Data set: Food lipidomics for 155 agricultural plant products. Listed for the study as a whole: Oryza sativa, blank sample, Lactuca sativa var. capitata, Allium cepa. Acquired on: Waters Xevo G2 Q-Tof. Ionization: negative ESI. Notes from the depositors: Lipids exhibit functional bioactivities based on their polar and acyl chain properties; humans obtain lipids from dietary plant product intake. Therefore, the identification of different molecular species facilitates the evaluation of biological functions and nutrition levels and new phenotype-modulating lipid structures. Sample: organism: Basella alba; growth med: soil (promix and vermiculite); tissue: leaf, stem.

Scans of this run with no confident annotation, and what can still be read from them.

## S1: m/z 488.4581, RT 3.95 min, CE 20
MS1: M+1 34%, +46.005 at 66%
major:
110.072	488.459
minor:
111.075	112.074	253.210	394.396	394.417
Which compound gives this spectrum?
Tentative formulas, best first: C31H58N3O- (score 0.47, explains 67%).

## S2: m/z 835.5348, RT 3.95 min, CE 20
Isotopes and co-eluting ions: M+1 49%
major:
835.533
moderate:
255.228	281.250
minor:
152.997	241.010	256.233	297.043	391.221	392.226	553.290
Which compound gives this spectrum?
Composition C43H80O13P-; not identified further.

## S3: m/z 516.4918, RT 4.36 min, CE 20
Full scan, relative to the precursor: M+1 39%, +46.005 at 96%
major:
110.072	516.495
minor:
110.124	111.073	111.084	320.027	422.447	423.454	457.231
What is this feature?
Tentative formulas, best first: C33H62N3O- (score 0.67, explains 59%). Top candidate: [M-H]- of C33H63N3O.

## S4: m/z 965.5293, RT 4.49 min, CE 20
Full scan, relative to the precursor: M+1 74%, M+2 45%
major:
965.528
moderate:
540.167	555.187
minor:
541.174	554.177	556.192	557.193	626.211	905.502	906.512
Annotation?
Precursor loses C2H4O2 to 905.502.

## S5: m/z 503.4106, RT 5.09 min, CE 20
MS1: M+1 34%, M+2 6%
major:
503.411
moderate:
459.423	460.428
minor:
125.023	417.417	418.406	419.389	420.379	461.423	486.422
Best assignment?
Tentative composition C32H55O4-. This scan alone may not settle the call.
Fragment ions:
  503.411 C32H55O4- (precursor)
  459.423 C31H55O2- (CO2 lost)
  419.389 C28H51O2- (C4H4O2 lost)
